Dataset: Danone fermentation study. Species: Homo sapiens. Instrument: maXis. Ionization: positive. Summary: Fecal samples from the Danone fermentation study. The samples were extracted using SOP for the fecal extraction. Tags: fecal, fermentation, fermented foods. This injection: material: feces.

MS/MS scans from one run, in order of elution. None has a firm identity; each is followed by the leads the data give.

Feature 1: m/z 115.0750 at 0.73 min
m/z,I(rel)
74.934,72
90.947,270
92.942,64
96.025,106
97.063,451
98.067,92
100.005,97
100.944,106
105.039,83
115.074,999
Ion formula C6H11O2+; adduct and structure open. This scan alone may not settle the call.

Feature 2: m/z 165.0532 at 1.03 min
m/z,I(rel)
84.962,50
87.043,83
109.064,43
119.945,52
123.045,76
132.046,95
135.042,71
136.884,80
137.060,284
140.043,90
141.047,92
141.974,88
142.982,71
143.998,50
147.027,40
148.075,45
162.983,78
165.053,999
Mass differences fit CH2O to 135.042. Fragments with one fitting formula: 109.064 C7H9O+, 87.043 C4H7O2+. No confident formula. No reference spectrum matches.

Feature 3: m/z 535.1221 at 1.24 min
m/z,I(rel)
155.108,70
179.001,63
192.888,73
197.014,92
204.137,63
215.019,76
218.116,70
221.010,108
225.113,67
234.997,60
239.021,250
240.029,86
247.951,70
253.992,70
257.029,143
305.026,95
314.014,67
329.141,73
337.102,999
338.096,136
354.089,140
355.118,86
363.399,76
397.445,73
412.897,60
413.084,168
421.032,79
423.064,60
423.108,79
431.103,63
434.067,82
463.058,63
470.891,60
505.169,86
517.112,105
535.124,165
Candidate ion formulas, none certain: C20H27N2O13S+, score 0.08. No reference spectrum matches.

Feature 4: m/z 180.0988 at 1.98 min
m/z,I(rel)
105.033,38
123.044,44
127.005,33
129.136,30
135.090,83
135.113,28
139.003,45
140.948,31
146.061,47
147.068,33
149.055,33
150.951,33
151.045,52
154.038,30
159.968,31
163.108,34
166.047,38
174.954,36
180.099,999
Best ion formula, uncertain: C8H15NNaO2+. Another ion of the same compound would help confirm this.

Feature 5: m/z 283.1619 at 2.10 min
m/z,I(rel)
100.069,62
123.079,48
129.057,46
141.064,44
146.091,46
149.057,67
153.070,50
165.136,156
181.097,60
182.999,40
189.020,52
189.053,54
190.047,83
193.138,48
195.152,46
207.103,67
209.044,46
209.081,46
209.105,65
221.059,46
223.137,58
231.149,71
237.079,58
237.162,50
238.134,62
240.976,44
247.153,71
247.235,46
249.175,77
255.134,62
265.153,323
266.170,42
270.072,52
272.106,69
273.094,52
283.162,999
Fragments with one fitting formula: 146.091 C5H12N3O2+. No confident formula. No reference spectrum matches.

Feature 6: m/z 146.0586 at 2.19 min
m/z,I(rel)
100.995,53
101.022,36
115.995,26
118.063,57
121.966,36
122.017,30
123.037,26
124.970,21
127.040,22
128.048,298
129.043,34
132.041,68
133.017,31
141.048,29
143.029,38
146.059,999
Mass differences fit H2O to 128.048, CO to 118.063. Fragments with one fitting formula: 128.048 C9H6N+. No confident formula. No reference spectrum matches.

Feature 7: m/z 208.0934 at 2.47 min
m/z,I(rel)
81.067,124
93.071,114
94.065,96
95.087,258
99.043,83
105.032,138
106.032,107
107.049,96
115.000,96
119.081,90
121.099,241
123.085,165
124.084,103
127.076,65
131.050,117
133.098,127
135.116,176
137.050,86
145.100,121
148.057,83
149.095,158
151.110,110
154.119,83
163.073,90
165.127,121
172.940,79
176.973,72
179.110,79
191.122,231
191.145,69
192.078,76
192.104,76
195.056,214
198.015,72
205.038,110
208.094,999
Best ion formula, uncertain: C9H15NNaO3+. Another ion of the same compound would help confirm this.

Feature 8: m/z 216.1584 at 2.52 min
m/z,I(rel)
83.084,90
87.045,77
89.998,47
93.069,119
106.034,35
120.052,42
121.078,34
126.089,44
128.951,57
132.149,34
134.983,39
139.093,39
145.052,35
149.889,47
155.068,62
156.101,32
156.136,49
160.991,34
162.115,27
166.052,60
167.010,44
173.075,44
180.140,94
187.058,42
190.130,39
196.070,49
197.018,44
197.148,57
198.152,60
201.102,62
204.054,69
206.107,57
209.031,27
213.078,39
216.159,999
Best ion formula, uncertain: C11H22NO3+.

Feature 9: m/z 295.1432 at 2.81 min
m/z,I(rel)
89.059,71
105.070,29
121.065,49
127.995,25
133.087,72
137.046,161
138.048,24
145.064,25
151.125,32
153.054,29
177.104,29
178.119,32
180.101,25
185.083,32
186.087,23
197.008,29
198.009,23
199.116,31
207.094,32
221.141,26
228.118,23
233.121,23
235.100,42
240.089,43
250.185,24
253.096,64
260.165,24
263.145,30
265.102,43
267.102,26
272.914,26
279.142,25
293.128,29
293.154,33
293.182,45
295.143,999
Best ion formula, uncertain: C18H19N2O2+.

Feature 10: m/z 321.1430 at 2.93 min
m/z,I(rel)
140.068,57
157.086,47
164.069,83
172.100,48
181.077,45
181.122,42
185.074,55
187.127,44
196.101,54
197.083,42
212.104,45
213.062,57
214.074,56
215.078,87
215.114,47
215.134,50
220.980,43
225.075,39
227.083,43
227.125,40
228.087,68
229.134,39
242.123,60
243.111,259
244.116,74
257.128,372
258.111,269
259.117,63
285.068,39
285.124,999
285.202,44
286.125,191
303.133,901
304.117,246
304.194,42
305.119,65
Ion formula C16H21N2O5+; adduct and structure open. Another ion of the same compound would help confirm this.

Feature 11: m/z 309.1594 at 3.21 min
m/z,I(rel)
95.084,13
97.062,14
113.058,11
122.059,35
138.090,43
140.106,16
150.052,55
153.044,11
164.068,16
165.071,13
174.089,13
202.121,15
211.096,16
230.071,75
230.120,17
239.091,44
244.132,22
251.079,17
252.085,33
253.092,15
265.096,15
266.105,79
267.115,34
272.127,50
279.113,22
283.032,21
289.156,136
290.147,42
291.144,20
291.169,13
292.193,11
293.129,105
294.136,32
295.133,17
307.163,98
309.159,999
Ion C19H21N2O2+, likely [M+H]+ of C19H20N2O2; structure open.

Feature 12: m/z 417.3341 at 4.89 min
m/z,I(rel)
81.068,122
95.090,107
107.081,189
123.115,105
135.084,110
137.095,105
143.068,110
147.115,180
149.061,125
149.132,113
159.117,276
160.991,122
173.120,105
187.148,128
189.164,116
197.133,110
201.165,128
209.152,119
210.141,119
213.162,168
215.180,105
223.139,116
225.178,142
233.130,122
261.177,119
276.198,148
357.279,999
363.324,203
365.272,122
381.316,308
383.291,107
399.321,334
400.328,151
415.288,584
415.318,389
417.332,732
Ion formula C27H45O3+; adduct and structure open. This scan alone may not settle the call.

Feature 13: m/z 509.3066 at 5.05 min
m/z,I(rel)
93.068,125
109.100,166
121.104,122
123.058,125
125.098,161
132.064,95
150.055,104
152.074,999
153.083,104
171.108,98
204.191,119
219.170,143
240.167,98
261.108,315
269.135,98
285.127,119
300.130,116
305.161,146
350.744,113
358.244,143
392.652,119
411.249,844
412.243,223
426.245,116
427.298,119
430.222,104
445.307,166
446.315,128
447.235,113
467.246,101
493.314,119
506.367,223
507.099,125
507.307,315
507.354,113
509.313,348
Fragments with one fitting formula: 132.064 C5H10NO3+, 109.100 C8H13+. No confident formula. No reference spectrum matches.

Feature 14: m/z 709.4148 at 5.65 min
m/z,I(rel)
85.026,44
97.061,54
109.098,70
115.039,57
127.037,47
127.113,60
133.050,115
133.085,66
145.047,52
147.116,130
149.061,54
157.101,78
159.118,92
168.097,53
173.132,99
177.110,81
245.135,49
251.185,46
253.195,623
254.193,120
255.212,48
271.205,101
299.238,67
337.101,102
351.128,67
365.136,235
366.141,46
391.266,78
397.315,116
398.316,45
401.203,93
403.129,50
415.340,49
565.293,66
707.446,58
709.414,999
Fragments with one fitting formula: 173.132 C13H17+, 147.116 C11H15+, 115.039 C5H7O3+. No confident formula. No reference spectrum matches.

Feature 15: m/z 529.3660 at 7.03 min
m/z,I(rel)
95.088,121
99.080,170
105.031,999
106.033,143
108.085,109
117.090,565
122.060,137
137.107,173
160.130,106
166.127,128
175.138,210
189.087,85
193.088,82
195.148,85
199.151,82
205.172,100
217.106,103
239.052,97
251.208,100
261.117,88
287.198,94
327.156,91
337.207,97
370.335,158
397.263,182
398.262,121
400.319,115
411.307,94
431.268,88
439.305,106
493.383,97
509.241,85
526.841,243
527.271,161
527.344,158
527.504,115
Fragments with one fitting formula: 137.107 C8H13N2+, 99.080 C6H11O+. No confident formula. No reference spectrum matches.

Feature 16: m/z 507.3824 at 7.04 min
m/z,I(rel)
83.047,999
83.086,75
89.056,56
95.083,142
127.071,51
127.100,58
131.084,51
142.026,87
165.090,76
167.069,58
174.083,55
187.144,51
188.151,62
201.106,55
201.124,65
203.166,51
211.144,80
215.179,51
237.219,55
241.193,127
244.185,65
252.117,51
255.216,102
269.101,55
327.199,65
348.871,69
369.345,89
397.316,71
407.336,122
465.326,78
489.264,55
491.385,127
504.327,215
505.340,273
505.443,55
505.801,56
Fragments with one fitting formula: 167.069 C9H11O3+, 165.090 C10H13O2+, 131.084 C10H11+. No confident formula. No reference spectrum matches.
